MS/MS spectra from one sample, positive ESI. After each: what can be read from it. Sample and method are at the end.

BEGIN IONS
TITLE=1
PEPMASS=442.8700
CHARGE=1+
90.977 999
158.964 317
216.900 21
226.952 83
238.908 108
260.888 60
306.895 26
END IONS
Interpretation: Reads as inorganic or metal-containing ion. Elutes at 11.8 min.

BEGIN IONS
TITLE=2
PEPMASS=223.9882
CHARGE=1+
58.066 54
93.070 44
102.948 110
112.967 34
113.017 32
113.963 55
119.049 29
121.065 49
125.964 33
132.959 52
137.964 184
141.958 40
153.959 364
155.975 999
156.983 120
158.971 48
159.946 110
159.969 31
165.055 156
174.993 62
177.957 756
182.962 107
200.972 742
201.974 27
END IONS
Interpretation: Reads as inorganic or metal-containing ion. Elutes at 11.8 min.

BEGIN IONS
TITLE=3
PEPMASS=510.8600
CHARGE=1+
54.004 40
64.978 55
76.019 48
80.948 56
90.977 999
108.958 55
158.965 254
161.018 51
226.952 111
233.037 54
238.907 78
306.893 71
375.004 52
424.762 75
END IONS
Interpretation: Reads as inorganic or metal-containing ion. Elutes at 11.9 min.

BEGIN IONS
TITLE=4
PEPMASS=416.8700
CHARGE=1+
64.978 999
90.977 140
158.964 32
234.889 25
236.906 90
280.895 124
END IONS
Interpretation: Reads as inorganic or metal-containing ion. Elutes at 11.9 min.

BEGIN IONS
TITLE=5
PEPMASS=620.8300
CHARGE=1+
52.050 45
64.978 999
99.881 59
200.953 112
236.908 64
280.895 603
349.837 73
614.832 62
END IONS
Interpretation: Reads as inorganic or metal-containing ion. A better scan would help confirm this. Elutes at 11.9 min.

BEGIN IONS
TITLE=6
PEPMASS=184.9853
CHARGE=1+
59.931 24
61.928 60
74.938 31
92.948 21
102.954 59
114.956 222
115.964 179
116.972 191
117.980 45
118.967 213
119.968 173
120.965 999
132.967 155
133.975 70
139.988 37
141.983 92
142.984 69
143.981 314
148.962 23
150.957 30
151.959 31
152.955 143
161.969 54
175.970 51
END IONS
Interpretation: Reads as inorganic or metal-containing ion. Elutes at 11.9 min.

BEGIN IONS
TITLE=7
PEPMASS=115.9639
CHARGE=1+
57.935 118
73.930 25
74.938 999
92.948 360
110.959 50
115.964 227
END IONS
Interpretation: Reads as inorganic or metal-containing ion. Elutes at 11.9 min.

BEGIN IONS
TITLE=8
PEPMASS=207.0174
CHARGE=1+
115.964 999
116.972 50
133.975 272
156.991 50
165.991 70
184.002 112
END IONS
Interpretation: Reads as inorganic or metal-containing ion. Elutes at 11.9 min.

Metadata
Organism: Rattus norvegicus
Instrument: Q Exactive
Preparation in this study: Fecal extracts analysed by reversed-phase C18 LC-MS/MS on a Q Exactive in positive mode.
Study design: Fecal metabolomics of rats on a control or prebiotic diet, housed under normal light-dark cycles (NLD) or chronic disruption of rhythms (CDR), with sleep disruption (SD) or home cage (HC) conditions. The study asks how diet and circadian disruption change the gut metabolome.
This injection: setting: normal light-dark cycle; material: feces; treatment: prebiotic diet
Data set: ONR Primary - Rat - fecal
MassIVE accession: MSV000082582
